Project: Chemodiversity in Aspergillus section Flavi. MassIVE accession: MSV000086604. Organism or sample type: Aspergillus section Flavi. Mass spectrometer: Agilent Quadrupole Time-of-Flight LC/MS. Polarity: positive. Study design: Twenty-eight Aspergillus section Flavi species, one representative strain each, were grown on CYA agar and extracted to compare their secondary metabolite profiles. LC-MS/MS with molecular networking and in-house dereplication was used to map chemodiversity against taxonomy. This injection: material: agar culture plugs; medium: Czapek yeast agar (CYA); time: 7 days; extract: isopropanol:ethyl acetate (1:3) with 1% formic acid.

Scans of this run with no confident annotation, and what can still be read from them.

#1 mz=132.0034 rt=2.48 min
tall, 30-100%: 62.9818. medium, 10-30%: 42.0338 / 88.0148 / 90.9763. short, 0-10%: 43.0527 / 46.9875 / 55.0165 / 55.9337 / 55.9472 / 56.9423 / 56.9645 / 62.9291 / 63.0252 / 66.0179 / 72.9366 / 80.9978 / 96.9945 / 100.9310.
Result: Reads as inorganic or metal-containing ion. (p = 0.80)

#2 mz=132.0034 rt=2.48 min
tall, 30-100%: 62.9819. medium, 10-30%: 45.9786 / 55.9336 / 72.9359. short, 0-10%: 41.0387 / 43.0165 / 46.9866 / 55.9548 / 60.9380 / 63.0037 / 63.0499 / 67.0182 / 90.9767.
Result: Reads as inorganic or metal-containing ion. (p = 0.80)

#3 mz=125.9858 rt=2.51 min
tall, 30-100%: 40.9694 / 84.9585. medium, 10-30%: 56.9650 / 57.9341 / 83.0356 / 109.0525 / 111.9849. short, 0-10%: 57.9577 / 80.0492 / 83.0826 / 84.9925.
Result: Reads as inorganic or metal-containing ion. (p = 0.80)

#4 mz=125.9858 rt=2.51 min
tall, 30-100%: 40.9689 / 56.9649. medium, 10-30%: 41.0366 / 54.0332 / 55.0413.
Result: Reads as inorganic or metal-containing ion. A better scan would help confirm this. (p = 0.78)

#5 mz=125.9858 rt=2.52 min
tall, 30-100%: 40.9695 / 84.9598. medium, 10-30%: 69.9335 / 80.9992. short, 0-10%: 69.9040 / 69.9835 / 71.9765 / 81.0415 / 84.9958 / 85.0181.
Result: Probably not a sample metabolite as such: calcium adduct ion, CaC3H4NO2+. (p = 0.75)

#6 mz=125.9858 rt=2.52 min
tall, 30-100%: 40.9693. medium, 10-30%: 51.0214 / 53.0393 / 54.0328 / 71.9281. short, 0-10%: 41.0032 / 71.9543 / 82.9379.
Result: Reads as inorganic or metal-containing ion. A better scan would help confirm this. (p = 0.78)

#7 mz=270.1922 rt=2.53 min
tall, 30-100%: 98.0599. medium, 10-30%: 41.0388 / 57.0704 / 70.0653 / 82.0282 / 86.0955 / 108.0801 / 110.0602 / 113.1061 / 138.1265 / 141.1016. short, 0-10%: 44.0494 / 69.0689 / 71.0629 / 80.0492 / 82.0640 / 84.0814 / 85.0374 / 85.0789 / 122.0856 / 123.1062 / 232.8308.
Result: [M+H]+ of C12H23N5O2; a weak lead is cyclo(L-Leu-Arg), CC(C)CC1NC(=O)C(CCCNC(=N)N)NC1=O or something close to it. Class: Carboxylic acids and derivatives. A better scan would help confirm this. (p = 0.51).
Chance of each structure for C12H23N5O2 [M+H]+: cyclo(L-Leu-Arg), CC(C)CC1NC(=O)C(CCCNC(=N)N)NC1=O (39%); CCC(C)C1NC(=O)C(CCCNC(=N)N)NC1=O (in silico) (6%); not listed (55%)
Peaks: 141.1016 C7H13N2O+; 138.1265 C9H16N+; 113.1061 C6H13N2+; 110.0602 C6H8NO+; 108.0801 C7H10N+; 98.0599 C5H8NO+; 86.0955 C5H12N+; 84.0814 C5H10N+; 82.0282 C4H4NO+; 80.0492 C5H6N+; 70.0653 C4H8N+; 69.0689 C5H9+; 57.0704 C4H9+; 44.0494 C2H6N+; 41.0388 C3H5+

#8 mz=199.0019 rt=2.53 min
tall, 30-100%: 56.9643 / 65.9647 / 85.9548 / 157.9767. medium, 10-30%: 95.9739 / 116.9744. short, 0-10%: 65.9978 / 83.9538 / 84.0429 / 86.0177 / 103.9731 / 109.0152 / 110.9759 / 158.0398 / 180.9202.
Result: Reads as inorganic or metal-containing ion. (p = 0.80)

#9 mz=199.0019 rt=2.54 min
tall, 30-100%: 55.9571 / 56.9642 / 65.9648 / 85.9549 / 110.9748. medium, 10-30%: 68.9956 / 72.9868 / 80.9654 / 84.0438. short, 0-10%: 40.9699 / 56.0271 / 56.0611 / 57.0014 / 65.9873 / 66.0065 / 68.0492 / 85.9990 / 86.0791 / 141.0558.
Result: Reads as inorganic or metal-containing ion. (p = 0.80)

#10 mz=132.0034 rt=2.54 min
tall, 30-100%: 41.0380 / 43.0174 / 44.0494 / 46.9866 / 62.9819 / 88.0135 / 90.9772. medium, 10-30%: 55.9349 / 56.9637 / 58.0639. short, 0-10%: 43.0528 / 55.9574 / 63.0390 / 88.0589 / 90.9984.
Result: Probably not a sample metabolite as such: salt cluster ion, C3H4NO2Na2+. (p = 0.97)

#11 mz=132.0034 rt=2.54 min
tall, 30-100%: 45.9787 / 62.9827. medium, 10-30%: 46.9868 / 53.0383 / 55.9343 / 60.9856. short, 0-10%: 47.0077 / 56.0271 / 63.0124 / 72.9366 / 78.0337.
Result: Reads as inorganic or metal-containing ion. (p = 0.80)

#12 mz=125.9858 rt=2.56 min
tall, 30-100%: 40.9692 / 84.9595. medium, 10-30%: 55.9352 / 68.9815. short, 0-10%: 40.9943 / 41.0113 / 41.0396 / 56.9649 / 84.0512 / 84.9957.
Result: Reads as inorganic or metal-containing ion. (p = 0.80)

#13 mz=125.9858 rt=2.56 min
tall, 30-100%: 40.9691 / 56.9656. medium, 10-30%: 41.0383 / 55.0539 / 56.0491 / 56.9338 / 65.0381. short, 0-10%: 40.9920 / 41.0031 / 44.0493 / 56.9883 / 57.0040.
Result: Reads as inorganic or metal-containing ion. A better scan would help confirm this. (p = 0.78)

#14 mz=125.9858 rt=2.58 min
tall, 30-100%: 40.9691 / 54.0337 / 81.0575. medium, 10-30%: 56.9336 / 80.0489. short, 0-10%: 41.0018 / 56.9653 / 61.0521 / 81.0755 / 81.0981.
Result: Reads as inorganic or metal-containing ion. (p = 0.80)

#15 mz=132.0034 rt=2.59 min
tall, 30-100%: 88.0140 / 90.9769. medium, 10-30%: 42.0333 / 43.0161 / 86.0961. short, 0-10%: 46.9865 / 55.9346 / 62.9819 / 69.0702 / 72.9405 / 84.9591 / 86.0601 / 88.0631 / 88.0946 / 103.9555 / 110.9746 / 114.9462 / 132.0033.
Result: Probably not a sample metabolite as such: salt cluster ion, C3H4NO2Na2+. A better scan would help confirm this. (p = 0.95)

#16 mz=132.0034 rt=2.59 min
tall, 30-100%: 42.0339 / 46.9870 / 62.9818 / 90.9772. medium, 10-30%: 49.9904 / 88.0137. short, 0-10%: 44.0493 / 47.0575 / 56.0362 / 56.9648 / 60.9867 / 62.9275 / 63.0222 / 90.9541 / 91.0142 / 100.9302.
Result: Reads as inorganic or metal-containing ion. (p = 0.80)

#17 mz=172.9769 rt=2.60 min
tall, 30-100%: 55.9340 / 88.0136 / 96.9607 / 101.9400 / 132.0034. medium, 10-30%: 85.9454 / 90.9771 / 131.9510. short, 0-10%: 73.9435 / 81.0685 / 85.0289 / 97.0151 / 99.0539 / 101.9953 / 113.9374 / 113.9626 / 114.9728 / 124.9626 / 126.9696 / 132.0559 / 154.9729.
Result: Reads as inorganic or metal-containing ion. (p = 0.80)

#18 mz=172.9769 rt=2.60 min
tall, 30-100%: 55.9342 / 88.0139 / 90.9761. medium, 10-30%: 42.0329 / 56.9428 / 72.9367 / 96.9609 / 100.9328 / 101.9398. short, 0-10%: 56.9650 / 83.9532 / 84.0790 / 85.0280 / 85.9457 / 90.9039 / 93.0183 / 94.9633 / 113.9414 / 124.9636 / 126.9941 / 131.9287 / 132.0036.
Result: Reads as inorganic or metal-containing ion. (p = 0.80)

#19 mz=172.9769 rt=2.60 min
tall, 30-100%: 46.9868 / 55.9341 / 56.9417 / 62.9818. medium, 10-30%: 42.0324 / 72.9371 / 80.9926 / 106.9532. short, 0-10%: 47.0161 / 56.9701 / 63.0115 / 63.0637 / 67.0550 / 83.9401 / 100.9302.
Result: Reads as inorganic or metal-containing ion. (p = 0.80)

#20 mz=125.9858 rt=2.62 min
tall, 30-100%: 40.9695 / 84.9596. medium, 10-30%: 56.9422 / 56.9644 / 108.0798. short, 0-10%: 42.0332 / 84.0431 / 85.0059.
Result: Reads as inorganic or metal-containing ion. (p = 0.80)

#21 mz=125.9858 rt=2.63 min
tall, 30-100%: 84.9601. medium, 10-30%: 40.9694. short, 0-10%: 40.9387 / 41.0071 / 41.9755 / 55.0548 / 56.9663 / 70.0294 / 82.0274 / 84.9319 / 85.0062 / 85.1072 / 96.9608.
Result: Reads as inorganic or metal-containing ion. (p = 0.80)

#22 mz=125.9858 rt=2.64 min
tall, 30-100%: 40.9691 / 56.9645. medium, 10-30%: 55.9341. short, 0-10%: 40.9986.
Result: Reads as inorganic or metal-containing ion. A better scan would help confirm this. (p = 0.78)
